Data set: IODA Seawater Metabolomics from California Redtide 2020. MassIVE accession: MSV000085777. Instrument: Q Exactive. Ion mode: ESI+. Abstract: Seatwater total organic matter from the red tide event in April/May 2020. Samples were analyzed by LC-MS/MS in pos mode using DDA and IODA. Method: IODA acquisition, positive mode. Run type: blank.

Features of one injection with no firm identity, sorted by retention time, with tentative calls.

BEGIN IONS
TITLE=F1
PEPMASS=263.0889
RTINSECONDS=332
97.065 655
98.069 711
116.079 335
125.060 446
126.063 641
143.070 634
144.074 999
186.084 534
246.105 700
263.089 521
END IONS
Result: Tentative composition C12H16NaO5+. This ion alone may not settle the call. Much of the strong signal is not assigned to this ion.

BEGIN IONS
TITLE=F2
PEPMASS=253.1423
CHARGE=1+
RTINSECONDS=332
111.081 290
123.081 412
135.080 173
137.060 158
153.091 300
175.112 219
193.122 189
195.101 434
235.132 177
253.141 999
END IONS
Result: Mass differences fit H2O to 235.132, C2H4O2 to 193.122. Small ions: 111.081 C7H11O+. No formula scored well. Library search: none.

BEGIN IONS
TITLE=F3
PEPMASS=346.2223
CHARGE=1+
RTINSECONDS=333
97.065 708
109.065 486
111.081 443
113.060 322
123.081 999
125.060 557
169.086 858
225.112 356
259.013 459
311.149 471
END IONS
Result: Ion C17H32NO6+, likely [M+NH4]+ of C17H28O6; structure open. A better scan would help confirm this. (p = 0.81).
Peaks:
  97.065: C6H9O+
  109.065: C7H9O+
  111.081: C7H11O+
  113.060: C6H9O2+
  125.060: C7H9O2+
  169.086: C9H13O3+

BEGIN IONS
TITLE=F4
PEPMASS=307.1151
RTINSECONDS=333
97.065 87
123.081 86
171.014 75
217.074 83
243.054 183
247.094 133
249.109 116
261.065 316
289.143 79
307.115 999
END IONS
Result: Mass differences fit C2H4O2 to 247.094. Small ions: 97.065 C6H9O+. No formula scored well. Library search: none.

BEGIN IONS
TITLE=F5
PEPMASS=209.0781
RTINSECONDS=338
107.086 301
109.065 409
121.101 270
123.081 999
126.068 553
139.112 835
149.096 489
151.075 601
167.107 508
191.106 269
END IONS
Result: Tentative composition C9H14NaO4+. (p = 0.79).
Peaks:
  107.086: C8H11+
  109.065: C7H9O+
  151.075: C9H11O2+ (loss of H3NaO2)

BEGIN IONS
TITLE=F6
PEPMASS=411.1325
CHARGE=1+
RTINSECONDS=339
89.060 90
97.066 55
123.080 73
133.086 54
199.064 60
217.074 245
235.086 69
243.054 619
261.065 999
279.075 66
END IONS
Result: Reads as metal adduct ion. (p = 0.69)

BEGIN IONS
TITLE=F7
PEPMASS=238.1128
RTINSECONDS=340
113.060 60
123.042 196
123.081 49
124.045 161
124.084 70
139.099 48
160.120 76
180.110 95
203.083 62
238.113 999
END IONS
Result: No formula scored well. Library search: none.

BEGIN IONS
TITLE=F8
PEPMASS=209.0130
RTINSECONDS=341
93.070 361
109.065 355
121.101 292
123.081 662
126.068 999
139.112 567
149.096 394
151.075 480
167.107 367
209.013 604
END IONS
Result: Tentative composition C8H11Cl2O2+. (p = 0.81).
Peaks:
  93.070: C7H9+
  109.065: C7H9O+ (loss of CH2Cl2O)
  209.013: C8H11Cl2O2+ (precursor)

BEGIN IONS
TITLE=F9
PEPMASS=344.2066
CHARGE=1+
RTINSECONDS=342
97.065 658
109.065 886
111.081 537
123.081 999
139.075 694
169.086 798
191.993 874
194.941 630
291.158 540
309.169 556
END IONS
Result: Tentative composition C17H30NO6+. (p = 0.80).
Peaks:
  97.065: C6H9O+
  109.065: C7H9O+
  111.081: C7H11O+
  139.075: C8H11O2+
  169.086: C9H13O3+

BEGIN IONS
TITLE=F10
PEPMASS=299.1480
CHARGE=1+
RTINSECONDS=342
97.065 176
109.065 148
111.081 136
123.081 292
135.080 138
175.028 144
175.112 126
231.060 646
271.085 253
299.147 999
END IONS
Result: Small ions: 109.065 C7H9O+, 97.065 C6H9O+. No formula scored well. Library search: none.

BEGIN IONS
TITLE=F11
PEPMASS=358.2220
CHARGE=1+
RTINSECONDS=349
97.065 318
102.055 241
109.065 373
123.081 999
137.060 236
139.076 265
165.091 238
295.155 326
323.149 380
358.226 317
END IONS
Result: Tentative composition C18H32NO6+. (p = 0.59).
Peaks:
  97.065: C6H9O+
  102.055: C4H8NO2+
  109.065: C7H9O+
  137.060: C8H9O2+
  139.076: C8H11O2+
  165.091: C10H13O2+
  295.155: C16H23O5+ (loss of C2H9NO)
  358.226: C18H32NO6+ (precursor)

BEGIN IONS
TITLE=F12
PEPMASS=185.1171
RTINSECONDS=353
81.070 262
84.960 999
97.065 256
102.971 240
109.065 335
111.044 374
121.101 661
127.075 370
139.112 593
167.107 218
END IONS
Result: Ion C10H17O3+, likely [M+H]+ of C10H16O3; structure open. (p = 0.73).
Peaks:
  81.070: C6H9+
  97.065: C6H9O+ (loss of C4H8O2)
  109.065: C7H9O+ (loss of C3H8O2)
  111.044: C6H7O2+ (loss of C4H10O)
  127.075: C7H11O2+ (loss of C3H6O)
  139.112: C9H15O+ (loss of CH2O2)
  167.107: C10H15O2+ (loss of H2O)

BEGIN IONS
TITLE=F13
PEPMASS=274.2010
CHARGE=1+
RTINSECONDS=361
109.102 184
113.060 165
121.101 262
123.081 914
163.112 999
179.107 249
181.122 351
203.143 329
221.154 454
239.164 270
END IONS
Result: Ion C14H28NO4+, likely [M+NH4]+ of C14H24O4; structure open. (p = 0.89).
Peaks:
  109.102: C8H13+
  113.060: C6H9O2+
  163.112: C11H15O+
  179.107: C11H15O2+ (loss of C3H13NO2)
  181.122: C11H17O2+ (loss of C3H11NO2)
  203.143: C14H19O+ (loss of H9NO3)
  221.154: C14H21O2+ (loss of 2 H2O + NH3)
  239.164: C14H23O3+ (loss of H2O + NH3)

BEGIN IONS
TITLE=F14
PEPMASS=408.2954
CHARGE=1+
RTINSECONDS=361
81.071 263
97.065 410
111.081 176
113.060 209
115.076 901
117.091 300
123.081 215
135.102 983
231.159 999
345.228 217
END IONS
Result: Tentative composition C20H42NO7+. (p = 0.77).
Peaks:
  81.071: C6H9+
  97.065: C6H9O+
  111.081: C7H11O+
  113.060: C6H9O2+
  115.076: C6H11O2+
  117.091: C6H13O2+
  135.102: C6H15O3+
  231.159: C12H23O4+
  345.228: C18H33O6+ (loss of C2H9NO)

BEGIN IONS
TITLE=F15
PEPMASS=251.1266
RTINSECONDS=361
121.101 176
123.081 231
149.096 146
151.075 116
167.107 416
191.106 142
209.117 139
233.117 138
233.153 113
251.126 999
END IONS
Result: Ion C12H20NaO4+, likely [M+Na]+ of C12H20O4; structure open. (p = 0.73).
Peaks:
  149.096: C10H13O+
  151.075: C9H11O2+
  167.107: C10H15O2+ (loss of C2H5NaO2)
  191.106: C12H15O2+ (loss of H5NaO2)
  209.117: C12H17O3+ (loss of H3NaO)
  251.126: C12H20NaO4+ (precursor)
